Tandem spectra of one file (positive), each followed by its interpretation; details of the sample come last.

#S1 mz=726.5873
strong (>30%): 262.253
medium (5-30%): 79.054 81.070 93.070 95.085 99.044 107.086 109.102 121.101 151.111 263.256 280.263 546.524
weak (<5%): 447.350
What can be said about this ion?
Probably HexCer 36:2;O2, C42H79NO8, as [M+H]+. (p = 0.87). Eluted at 6.3 min.
Fragment ions: m/z 79.054 C6H7+; m/z 81.070 C6H9+; m/z 93.070 C7H9+; m/z 95.085 C7H11+; m/z 99.044 C5H7O2+; m/z 107.086 C8H11+; m/z 109.102 C8H13+; m/z 151.111 C10H15O+; m/z 262.253 C18H32N+; m/z 280.263 C18H34NO+; m/z 546.524 C36H68NO2+ (C6H12O6 lost)

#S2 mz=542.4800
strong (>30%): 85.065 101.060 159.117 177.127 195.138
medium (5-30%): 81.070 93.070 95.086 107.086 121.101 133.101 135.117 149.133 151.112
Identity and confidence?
Ranked ion formulas (unconfirmed): C32H64NO5+, score 0.51. The first would be C32H60O5 as [M+NH4]+. Under C32H64NO5+: fragment formulas: 195.138 C12H19O2+, 177.127 C12H17O+, 159.117 C12H15+, 151.112 C10H15O+, 149.133 C11H17+, 135.117 C10H15+, 133.101 C10H13+, 107.086 C8H11+, 101.060 C5H9O2+, 95.086 C7H11+, 93.070 C7H9+, 85.065 C5H9O+, 81.070 C6H9+. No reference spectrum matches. Eluted at 6.3 min.

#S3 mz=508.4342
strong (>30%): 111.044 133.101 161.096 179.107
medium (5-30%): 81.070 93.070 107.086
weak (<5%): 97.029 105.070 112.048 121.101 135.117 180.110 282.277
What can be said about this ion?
Ion C31H58NO4+, likely [M+NH4]+ of C31H54O4; structure open. (p = 0.84). Eluted at 6.3 min.
Fragment ions: m/z 81.070 C6H9+; m/z 93.070 C7H9+; m/z 97.029 C5H5O2+; m/z 105.070 C8H9+; m/z 107.086 C8H11+; m/z 111.044 C6H7O2+; m/z 133.101 C10H13+; m/z 135.117 C10H15+; m/z 161.096 C11H13O+; m/z 179.107 C11H15O2+

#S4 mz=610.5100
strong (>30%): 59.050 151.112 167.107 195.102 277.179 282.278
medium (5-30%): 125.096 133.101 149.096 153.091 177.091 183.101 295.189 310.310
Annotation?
Small ions: 133.101 C10H13+, 59.050 C3H7O+. No confident formula. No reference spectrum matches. Eluted at 6.3 min.

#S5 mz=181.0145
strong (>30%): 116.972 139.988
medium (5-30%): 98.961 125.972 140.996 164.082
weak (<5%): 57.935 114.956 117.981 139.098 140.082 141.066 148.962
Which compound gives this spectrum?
Reads as inorganic or metal-containing ion. (p = 0.80). Eluted at 6.3 min.

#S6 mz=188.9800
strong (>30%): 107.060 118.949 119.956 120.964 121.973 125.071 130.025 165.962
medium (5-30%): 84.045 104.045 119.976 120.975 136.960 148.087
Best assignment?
Reads as inorganic or metal-containing ion. A better scan would help confirm this. (p = 0.78). Eluted at 6.3 min.

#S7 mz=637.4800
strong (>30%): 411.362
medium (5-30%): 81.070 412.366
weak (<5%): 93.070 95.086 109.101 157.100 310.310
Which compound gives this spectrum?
Best ion formula, uncertain: C39H66NaO5+. Another ion of the same compound would help confirm this. (p = 0.61). Eluted at 6.4 min.
Fragment ions: m/z 81.070 C6H9+; m/z 95.086 C7H11+

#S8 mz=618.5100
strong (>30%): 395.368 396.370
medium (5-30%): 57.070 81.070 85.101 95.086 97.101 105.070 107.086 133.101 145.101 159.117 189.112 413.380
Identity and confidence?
Best ion formula, uncertain: C38H68NO5+. A better scan would help confirm this. (p = 0.73). Eluted at 6.4 min.
Fragment ions: m/z 57.070 C4H9+; m/z 81.070 C6H9+; m/z 85.101 C6H13+; m/z 95.086 C7H11+; m/z 97.101 C7H13+; m/z 105.070 C8H9+; m/z 107.086 C8H11+; m/z 133.101 C10H13+; m/z 145.101 C11H13+; m/z 159.117 C12H15+; m/z 189.112 C9H17O4+; m/z 395.368 C29H47+; m/z 413.380 C29H49O+

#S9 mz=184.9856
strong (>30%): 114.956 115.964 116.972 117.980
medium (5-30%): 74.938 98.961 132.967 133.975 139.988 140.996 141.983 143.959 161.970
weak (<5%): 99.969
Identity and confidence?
Reads as inorganic or metal-containing ion. (p = 0.80). Eluted at 6.4 min.

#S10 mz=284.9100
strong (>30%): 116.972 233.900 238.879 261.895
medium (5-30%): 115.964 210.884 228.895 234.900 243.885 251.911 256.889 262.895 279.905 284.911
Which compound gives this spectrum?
Reads as inorganic or metal-containing ion. (p = 0.80). Eluted at 6.4 min.

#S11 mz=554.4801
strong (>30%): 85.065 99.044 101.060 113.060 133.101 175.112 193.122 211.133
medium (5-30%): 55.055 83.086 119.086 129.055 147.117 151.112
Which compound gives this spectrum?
Small ions: 147.117 C11H15+, 133.101 C10H13+, 119.086 C9H11+, 83.086 C6H11+, 55.055 C4H7+. Ranked ion formulas (unconfirmed): C33H64NO5+, score 0.47. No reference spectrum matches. Eluted at 6.4 min.

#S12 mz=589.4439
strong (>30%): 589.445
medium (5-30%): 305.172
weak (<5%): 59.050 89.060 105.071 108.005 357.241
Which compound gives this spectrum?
Small ions: 105.071 C8H9+, 89.060 C4H9O2+, 59.050 C3H7O+. Commonly read as 89.060 (polyethylene glycol unit), though other structures fit. Ranked ion formulas (unconfirmed): C31H61N2O8+, score 0.09. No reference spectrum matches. Eluted at 6.4 min.

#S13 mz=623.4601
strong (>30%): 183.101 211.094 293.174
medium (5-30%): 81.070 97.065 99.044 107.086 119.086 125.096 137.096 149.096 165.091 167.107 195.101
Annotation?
Small ions: 119.086 C9H11+, 107.086 C8H11+, 81.070 C6H9+. No confident formula. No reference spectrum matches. Eluted at 6.4 min.

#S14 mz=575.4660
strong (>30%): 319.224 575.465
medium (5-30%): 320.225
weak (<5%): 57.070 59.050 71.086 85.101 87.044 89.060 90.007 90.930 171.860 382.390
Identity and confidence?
Ion C34H64NaO5+, likely [M+Na]+ of C34H64O5; structure open. Another ion of the same compound would help confirm this. (p = 0.75). Eluted at 6.4 min.
Fragment ions: m/z 57.070 C4H9+; m/z 59.050 C3H7O+; m/z 71.086 C5H11+; m/z 85.101 C6H13+; m/z 87.044 C4H7O2+; m/z 319.224 C18H32NaO3+; m/z 575.465 C34H64NaO5+ precursor

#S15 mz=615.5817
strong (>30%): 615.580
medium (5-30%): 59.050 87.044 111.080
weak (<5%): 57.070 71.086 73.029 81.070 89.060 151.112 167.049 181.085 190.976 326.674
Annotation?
[M+Na]+ of C38H76N2O2; probably CCCCCCCCCCCCCCCCCC(=O)NCCNC(=O)CCCCCCCCCCCCCCCCC or a near isomer. Another ion of the same compound would help confirm this. (p = 0.70). Eluted at 6.4 min.
Fragment ions: m/z 57.070 C4H9+; m/z 59.050 C3H7O+; m/z 71.086 C5H11+; m/z 73.029 C3H5O2+; m/z 81.070 C6H9+; m/z 87.044 C4H7O2+; m/z 111.080 C7H11O+; m/z 151.112 C10H15O+; m/z 615.580 C38H76N2NaO2+ precursor

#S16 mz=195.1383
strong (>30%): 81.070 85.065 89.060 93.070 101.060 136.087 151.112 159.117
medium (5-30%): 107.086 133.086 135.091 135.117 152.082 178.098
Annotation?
Ion C12H19O2+, likely [M+H]+ of C12H18O2; structure open. (p = 0.75). Eluted at 6.4 min.
Fragment ions: m/z 81.070 C6H9+ (C6H10O2 lost); m/z 85.065 C5H9O+ (C7H10O lost); m/z 93.070 C7H9+ (C5H10O2 lost); m/z 101.060 C5H9O2+ (C7H10 lost); m/z 107.086 C8H11+ (C4H8O2 lost); m/z 135.117 C10H15+ (C2H4O2 lost); m/z 151.112 C10H15O+ (C2H4O lost); m/z 159.117 C12H15+ (2 H2O lost)

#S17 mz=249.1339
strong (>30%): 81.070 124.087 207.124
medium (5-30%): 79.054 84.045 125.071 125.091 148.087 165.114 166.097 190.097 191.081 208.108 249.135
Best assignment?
Best ion formula, uncertain: C12H17N4O2+. Another ion of the same compound would help confirm this. (p = 0.81). Eluted at 6.5 min.
Fragment ions: m/z 79.054 C6H7+ (C6H10N4O2 lost); m/z 81.070 C6H9+ (C6H8N4O2 lost); m/z 84.045 C4H6NO+ (C8H11N3O lost); m/z 124.087 C6H10N3+ (C6H7NO2 lost); m/z 125.071 C6H9N2O+ (C6H8N2O lost); m/z 148.087 C8H10N3+ (C4H7NO2 lost); m/z 165.114 C8H13N4+ (C4H4O2 lost); m/z 166.097 C8H12N3O+ (C4H5NO lost); m/z 190.097 C10H12N3O+ (C2H5NO lost); m/z 191.081 C10H11N2O2+ (C2H6N2 lost); m/z 207.124 C10H15N4O+ (C2H2O lost); m/z 208.108 C10H14N3O2+ (C2H3N lost); m/z 249.135 C12H17N4O2+ precursor

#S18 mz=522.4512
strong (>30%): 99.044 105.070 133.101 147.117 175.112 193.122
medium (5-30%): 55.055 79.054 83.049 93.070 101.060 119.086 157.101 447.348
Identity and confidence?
Ranked ion formulas (unconfirmed): C32H60NO4+, score 0.73. Under C32H60NO4+: fragments: 193.122 C12H17O2+, 175.112 C12H15O+, 157.101 C12H13+, 147.117 C11H15+, 133.101 C10H13+, 119.086 C9H11+, 105.070 C8H9+, 101.060 C5H9O2+, 99.044 C5H7O2+, 93.070 C7H9+, 83.049 C5H7O+, 79.054 C6H7+, 55.055 C4H7+. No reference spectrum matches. Eluted at 6.5 min.

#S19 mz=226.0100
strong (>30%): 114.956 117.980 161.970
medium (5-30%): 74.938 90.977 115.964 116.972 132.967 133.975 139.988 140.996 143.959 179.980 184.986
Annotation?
Reads as inorganic or metal-containing ion. (p = 0.80). Eluted at 6.5 min.

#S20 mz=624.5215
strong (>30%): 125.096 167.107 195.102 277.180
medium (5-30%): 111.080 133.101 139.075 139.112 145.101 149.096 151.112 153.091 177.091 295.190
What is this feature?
Best ion formula, uncertain: C37H70NO6+. (p = 0.52). Eluted at 6.5 min.
Fragment ions: m/z 111.080 C7H11O+; m/z 133.101 C10H13+; m/z 139.075 C8H11O2+; m/z 139.112 C9H15O+; m/z 145.101 C11H13+; m/z 149.096 C10H13O+; m/z 151.112 C10H15O+; m/z 153.091 C9H13O2+; m/z 167.107 C10H15O2+; m/z 177.091 C11H13O2+; m/z 195.102 C11H15O3+; m/z 277.180 C17H25O3+; m/z 295.190 C17H27O4+

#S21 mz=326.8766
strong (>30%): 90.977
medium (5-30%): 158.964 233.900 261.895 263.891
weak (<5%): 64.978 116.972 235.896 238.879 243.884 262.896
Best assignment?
Reads as inorganic or metal-containing ion. (p = 0.80). Eluted at 6.5 min.

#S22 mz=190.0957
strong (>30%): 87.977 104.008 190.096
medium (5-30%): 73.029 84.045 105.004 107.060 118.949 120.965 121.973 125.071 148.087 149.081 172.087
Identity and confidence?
Small ions: 84.045 C4H6NO+. No confident formula. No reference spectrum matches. Eluted at 6.6 min.

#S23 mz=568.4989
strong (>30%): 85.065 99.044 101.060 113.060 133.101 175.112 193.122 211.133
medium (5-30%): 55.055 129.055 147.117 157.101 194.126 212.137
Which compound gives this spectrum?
Small ions: 157.101 C12H13+, 147.117 C11H15+, 133.101 C10H13+, 55.055 C4H7+. No confident formula. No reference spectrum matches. Eluted at 6.6 min.

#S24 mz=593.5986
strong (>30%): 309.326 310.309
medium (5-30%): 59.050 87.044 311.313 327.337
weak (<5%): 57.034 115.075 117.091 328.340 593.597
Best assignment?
[M+H]+ of C38H76N2O2; probably CCCCCCCCCCCCCCCCCC(=O)NCCNC(=O)CCCCCCCCCCCCCCCCC or a near isomer. Likely class: Fatty Acyls. (p = 0.75). Eluted at 6.6 min.
Fragment ions: m/z 59.050 C3H7O+; m/z 87.044 C4H7O2+; m/z 117.091 C6H13O2+; m/z 309.326 C20H41N2+; m/z 310.309 C20H40NO+; m/z 327.337 C20H43N2O+; m/z 593.597 C38H77N2O2+ precursor
Structure candidates for C38H76N2O2 [M+H]+, most likely first: CCCCCCCCCCCCCCCCCC(=O)NCCNC(=O)CCCCCCCCCCCCCCCCC 75%; something else 25%

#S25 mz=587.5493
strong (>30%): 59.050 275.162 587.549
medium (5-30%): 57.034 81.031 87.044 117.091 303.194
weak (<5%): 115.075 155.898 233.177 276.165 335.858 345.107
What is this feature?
Tentatively N-[2-(hexadecanoylamino)ethyl]octadecanamide, CCCCCCCCCCCCCCCCCC(=O)NCCNC(=O)CCCCCCCCCCCCCCC or a related isomer (C36H72N2O2, [M+Na]+). Another ion of the same compound would help confirm this. (p = 0.62). Eluted at 6.6 min.
Fragment ions: m/z 57.034 C3H5O+; m/z 59.050 C3H7O+; m/z 81.031 C3H6NaO+; m/z 87.044 C4H7O2+; m/z 115.075 C6H11O2+; m/z 117.091 C6H13O2+; m/z 587.549 C36H72N2NaO2+ precursor

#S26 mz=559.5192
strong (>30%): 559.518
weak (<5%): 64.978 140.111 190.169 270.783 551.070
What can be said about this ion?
Best ion formula, uncertain: C34H68N2NaO2+. Another ion of the same compound would help confirm this. Eluted at 6.6 min.

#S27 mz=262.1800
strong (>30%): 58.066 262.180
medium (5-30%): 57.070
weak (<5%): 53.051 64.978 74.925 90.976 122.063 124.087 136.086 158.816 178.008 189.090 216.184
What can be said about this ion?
Best ion formula, uncertain: C16H24NO2+. (p = 0.64). Eluted at 6.7 min.
Fragment ions: m/z 57.070 C4H9+; m/z 58.066 C3H8N+; m/z 189.090 C12H13O2+ (C4H11N lost); m/z 262.180 C16H24NO2+ precursor
Structure candidates for C16H23NO2 [M+H]+, most likely first: (2,2,6,6-tetramethylpiperidin-4-yl) benzoate, CC1(C)CC(OC(=O)c2ccccc2)CC(C)(C)N1 14%; something else 86%

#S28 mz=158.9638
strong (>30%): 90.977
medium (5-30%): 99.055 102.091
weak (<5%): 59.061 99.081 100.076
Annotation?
Reads as inorganic or metal-containing ion. (p = 0.80). Eluted at 6.7 min.

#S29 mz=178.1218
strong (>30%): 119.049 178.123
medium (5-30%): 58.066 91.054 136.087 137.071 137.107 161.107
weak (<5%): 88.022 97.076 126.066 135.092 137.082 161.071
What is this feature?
Ion C11H16NO+, likely [M]+ of C11H16NO; structure open. A better scan would help confirm this. (p = 0.72). Eluted at 6.7 min.
Fragment ions: m/z 58.066 C3H8N+ (C8H8O lost); m/z 91.054 C7H7+ (C4H9NO lost); m/z 119.049 C8H7O+ (C3H9N lost); m/z 178.123 C11H16NO+ precursor
Structure candidates for C11H16NO [M]+, most likely first: trimethyl(phenacyl)azanium, C[N+](C)(C)CC(=O)c1ccccc1 26%; (3-formylphenyl)methyl-trimethylazanium, C[N+](C)(C)Cc1cccc(C=O)c1 3%; (2-formylphenyl)methyl-trimethylazanium, C[N+](C)(C)Cc1ccccc1C=O 3%; something else 68%

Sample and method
Source: Homo sapiens
Mass spectrometer: Q Exactive
Time: day 5
Method: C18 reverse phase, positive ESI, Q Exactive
Material: arm skin swab
Extract: ethanol-water (9:1)
